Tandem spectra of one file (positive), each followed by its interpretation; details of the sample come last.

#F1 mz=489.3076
86.0968 / 21 = C5H12N+
116.0710 / 8 = C5H10NO2+
120.0811 / 29
132.0800 / 4
169.1349 / 5 = C9H17N2O+
183.1496 / 6 = C10H19N2O+
197.1290 / 5 = C10H17N2O2+
199.1834 / 3
213.1249 / 9 = C10H17N2O3+
227.1760 / 4
229.1552 / 100 = C11H21N2O3+
230.1579 / 13
233.1660 / 12 = C14H21N2O+
245.1309 / 4
261.1601 / 7 = C15H21N2O2+
263.1411 / 7
296.2020 / 4
326.2137 / 3
342.2375 / 3
360.1911 / 14 = C19H26N3O4+
376.2259 / 8
489.3098 / 6 = C26H41N4O5+ precursor
-> Ion C26H41N4O5+, likely [M+H]+ of C26H40N4O5; structure open. Confidence 0.81. tR 164 s.

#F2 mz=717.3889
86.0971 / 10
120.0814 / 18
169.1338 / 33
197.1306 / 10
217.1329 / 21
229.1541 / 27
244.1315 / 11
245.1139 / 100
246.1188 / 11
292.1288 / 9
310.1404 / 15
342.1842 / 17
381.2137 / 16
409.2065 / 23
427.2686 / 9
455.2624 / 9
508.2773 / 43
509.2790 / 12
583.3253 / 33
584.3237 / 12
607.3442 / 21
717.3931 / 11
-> Low-mass fragments fit 86.0971 C5H12N+. No formula scored well. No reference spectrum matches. tR 177 s.

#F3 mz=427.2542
98.0608 / 12 = C5H8NO+
126.0520 / 6
147.0797 / 6 = C10H11O+
150.0916 / 10 = C9H12NO+
183.1496 / 47 = C10H19N2O+
184.1523 / 6
198.1114 / 14
211.1455 / 70 = C11H19N2O2+
216.1225 / 19 = C10H18NO4+
217.1192 / 84 = C9H17N2O4+
218.1221 / 8
265.1520 / 9
308.1966 / 9 = C16H26N3O3+
314.1716 / 100 = C14H24N3O5+
315.1687 / 17
316.1816 / 8
343.1681 / 53
344.1563 / 6
373.1783 / 8
391.1867 / 37
409.1967 / 22
427.2538 / 50 = C20H35N4O6+ precursor
-> Ion C20H35N4O6+, likely [M+H]+ of C20H34N4O6; structure open. Confidence 0.75. tR 100 s.
Ranked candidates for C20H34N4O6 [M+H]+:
  CCC(C)C(N)C(=O)N1CCCC1C(=O)N1CCCC1C(=O)NC(C(=O)O)C(C)O (in silico) 8%
  CC(C)CC(N)C(=O)N1CCCC1C(=O)N1CCCC1C(=O)NC(C(=O)O)C(C)O (in silico) 4%
  none of these 88%

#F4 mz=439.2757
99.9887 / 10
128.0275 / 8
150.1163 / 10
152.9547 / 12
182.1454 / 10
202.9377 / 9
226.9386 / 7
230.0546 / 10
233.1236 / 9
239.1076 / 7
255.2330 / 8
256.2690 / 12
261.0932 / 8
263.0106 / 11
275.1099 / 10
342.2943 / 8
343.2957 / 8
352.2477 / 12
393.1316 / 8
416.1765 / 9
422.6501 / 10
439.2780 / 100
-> Ion formula C21H40N2NaO6+; adduct and structure open. Another ion of the same compound would help confirm this. tR 271 s.

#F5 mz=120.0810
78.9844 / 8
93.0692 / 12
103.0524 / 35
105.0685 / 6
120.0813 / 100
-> Ion formula C8H10N+; adduct and structure open. Possibly formed in the source. tR 115 s.

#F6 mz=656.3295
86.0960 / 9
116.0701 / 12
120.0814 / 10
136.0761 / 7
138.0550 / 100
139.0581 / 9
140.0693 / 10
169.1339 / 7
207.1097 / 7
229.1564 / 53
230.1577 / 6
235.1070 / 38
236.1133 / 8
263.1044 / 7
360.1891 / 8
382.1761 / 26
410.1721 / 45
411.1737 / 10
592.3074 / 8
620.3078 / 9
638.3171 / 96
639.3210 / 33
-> Losses from the precursor: H2O to 638.3171. Low-mass fragments fit 116.0701 C5H10NO2+, 86.0960 C5H12N+. Formula candidates: C36H47N3NaO7+ (94% of fragment height). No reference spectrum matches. tR 171 s.

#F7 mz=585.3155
88.0411 / 3
98.9853 / 6 = H4O4P+
106.0509 / 3
116.0352 / 16 = C4H6NO3+
117.0308 / 3
143.0463 / 3
145.0611 / 91 = C5H9N2O3+
146.0620 / 6
147.0610 / 3
173.0256 / 6
187.0712 / 4
242.0424 / 5 = C6H13NO7P+
242.9245 / 3
260.0515 / 17
325.2702 / 4
326.2728 / 4
395.2893 / 14
396.2969 / 3
413.3010 / 100
414.3044 / 20
440.1229 / 3
585.3146 / 5 = C25H50N2O11P+ precursor
-> Ion C25H50N2O11P+, likely [M+H]+ of C25H49N2O11P; structure open. Confidence 0.71. tR 263 s.
Ranked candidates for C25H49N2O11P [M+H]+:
  CC(C)CCCCCCCCCCCC(O)CC(=O)NCC(=O)NC(COP(=O)(O)OCC(O)CO)C(=O)O (in silico) 15%
  none of these 85%

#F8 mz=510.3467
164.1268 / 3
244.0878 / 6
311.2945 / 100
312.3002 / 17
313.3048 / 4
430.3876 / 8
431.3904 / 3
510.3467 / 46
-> Formula candidates: C25H52NO7S+ (78% of fragment height). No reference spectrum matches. tR 354 s.

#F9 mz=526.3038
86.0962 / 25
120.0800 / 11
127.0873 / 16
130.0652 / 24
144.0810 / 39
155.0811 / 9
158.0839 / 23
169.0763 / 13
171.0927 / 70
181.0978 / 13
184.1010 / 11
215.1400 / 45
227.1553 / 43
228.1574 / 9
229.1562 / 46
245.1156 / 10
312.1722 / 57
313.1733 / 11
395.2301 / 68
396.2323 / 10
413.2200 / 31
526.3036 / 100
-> Low-mass fragments fit 144.0810 C10H10N+, 130.0652 C9H8N+, 127.0873 C6H11N2O+, 86.0962 C5H12N+. No formula scored well. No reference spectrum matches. tR 171 s.

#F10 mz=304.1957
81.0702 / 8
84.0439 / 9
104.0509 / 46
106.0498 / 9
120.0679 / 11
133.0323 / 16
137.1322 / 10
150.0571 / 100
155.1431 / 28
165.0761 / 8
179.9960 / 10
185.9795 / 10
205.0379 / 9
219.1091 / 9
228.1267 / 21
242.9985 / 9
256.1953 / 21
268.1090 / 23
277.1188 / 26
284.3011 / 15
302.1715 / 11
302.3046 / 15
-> Ion formula probably C15H30NO3S+. tR 246 s.

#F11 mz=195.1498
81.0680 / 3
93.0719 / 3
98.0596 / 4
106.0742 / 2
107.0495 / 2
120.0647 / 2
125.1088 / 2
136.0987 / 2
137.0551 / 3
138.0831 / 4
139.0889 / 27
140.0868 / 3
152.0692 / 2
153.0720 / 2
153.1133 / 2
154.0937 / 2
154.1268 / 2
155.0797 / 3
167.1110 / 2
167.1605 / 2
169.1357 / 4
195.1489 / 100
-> Ion formula probably C11H19N2O+. tR 178 s.

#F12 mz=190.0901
76.0232 / 2
85.0121 / 1
86.0969 / 13 = C5H12N+
86.9910 / 4 = C3H3OS+
88.0219 / 2 = C3H6NS+
101.0428 / 8 = C5H9S+ loss of C3H7NO2
105.0023 / 3
107.0525 / 2 = C4H11OS+ loss of C4H5NO
122.0255 / 2
123.1145 / 1
127.0791 / 2
134.0224 / 1
137.9479 / 1
144.0840 / 14 = C7H14NS+ loss of CH2O2
149.9501 / 2
170.0383 / 2
173.0641 / 32 = C8H13O2S+ loss of NH3
174.0685 / 3
175.0592 / 3
177.0625 / 2
188.0494 / 1
190.0900 / 100 = C8H16NO2S+ precursor
-> Tentatively 2-(2-methylpropyl)-1,3-thiazolidine-4-carboxylic acid, CC(C)CC1NC(C(=O)O)CS1 (C8H15NO2S, [M+H]+). Confidence 0.65. tR 99 s.
Ranked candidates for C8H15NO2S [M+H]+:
  2-(2-methylpropyl)-1,3-thiazolidine-4-carboxylic acid, CC(C)CC1NC(C(=O)O)CS1 65%
  2-butan-2-yl-1,3-thiazolidine-4-carboxylic acid, CCC(C)C1NC(C(=O)O)CS1 5%
  none of these 30%

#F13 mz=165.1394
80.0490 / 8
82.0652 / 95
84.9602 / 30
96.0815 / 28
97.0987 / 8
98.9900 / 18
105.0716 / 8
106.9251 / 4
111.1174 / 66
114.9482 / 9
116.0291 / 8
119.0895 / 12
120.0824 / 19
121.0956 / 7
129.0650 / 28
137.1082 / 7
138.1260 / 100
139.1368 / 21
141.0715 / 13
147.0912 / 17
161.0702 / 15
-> Ion formula probably C10H17N2+. This scan alone may not settle the call. Some main peaks are unassigned, so the spectrum may be mixed. tR 196 s.

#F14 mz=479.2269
110.0710 / 5 = C5H8N3+
151.0650 / 9
156.0753 / 4
168.0669 / 7 = C8H10NO3+
194.1328 / 4
207.1232 / 4
214.0557 / 10
217.0976 / 4
229.1550 / 46
230.1574 / 7
249.0902 / 18
253.0836 / 6
253.1295 / 10
261.1244 / 4
271.0960 / 6
280.1004 / 13
283.1061 / 100
284.1044 / 8
299.0923 / 8 = C17H15O5+
317.1025 / 12
335.0920 / 4
477.2421 / 4
-> Ion C24H32N4NaO5+, likely [M+Na]+ of C24H32N4O5; structure open. Another ion of the same compound would help confirm this. Confidence 0.81. tR 92 s.

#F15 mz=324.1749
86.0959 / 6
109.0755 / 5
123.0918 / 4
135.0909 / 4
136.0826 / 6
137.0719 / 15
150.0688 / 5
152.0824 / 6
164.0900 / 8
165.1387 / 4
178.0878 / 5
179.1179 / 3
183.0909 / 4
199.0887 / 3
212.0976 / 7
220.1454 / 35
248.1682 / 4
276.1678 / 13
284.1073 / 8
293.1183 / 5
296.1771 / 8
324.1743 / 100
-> Low-mass fragments fit 165.1387 C10H17N2+, 123.0918 C7H11N2+, 86.0959 C5H12N+. No formula scored well. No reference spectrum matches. tR 180 s.

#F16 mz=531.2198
86.0963 / 23 = C5H12N+
110.0714 / 24 = C5H8N3+
132.0820 / 25 = C9H10N+
144.0808 / 34 = C10H10N+
159.0916 / 100 = C10H11N2+
169.0765 / 39 = C11H9N2+
183.1490 / 23 = C10H19N2O+
195.0761 / 25 = C9H11N2O3+
217.1187 / 35
230.1143 / 23 = C9H16N3O4+
266.1271 / 25
278.1257 / 29
294.1237 / 37 = C17H16N3O2+
303.0981 / 50 = C15H15N2O5+
306.1191 / 26
312.1938 / 27
320.1239 / 30 = C15H18N3O5+
398.1827 / 32
417.1782 / 41 = C20H25N4O6+
419.2075 / 39
528.2993 / 24
531.2216 / 80 = C24H31N6O8+ precursor
-> Ion formula probably C24H31N6O8+. Confidence 0.60. tR 137 s.

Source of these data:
Organism listed for the study: Homo sapiens
MS platform: maXis
Setting: anaerobic
Extract: SPE, 100% methanol elution
Strain: Parabacteroides merdae CL09T00C40
Method: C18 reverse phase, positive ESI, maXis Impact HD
Material: culture supernatant
Medium: tryptic soy broth
Data set: HMP cultures full set
